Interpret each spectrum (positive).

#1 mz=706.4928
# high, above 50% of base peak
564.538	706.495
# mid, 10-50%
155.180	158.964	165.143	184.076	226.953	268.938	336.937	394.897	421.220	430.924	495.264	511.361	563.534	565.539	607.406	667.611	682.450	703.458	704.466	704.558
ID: Fragments with one fitting formula: 155.180 C11H23+. No confident formula. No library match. Eluted at 13.9 min.

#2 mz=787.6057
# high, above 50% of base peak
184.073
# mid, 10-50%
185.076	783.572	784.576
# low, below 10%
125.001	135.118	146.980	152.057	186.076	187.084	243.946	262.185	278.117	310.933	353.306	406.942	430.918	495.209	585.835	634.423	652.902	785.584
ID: Ion formula probably C44H85NO8P+. The selected precursor is its M+1 isotope peak. Eluted at 12.8 min.

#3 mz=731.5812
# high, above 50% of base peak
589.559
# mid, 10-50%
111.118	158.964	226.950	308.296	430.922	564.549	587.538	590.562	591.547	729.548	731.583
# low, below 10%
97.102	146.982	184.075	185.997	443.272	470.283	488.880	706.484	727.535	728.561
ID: Ion formula probably C41H81NO7P+. The selected precursor is its M+1 isotope peak. Eluted at 14.5 min.

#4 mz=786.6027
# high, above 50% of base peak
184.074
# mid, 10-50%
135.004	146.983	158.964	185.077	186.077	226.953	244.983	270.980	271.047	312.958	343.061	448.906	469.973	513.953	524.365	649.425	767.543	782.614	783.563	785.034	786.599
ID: Ion formula probably C44H85NO8P+. Much of the strong signal is not assigned to this ion. Eluted at 14.5 min.

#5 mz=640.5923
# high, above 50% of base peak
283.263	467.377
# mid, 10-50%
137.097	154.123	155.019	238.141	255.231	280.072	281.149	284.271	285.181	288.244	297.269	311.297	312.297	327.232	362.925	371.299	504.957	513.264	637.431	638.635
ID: Tentative formulas, best first: C39H78NO5+, score 0.49. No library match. Eluted at 13.9 min.

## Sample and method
Sample origin: Streptococcus sp. C150
Acquired on: maXis
Preparation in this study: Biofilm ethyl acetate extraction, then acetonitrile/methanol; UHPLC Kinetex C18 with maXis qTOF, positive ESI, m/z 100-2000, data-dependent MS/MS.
Sample: material: biofilm extract
Dataset: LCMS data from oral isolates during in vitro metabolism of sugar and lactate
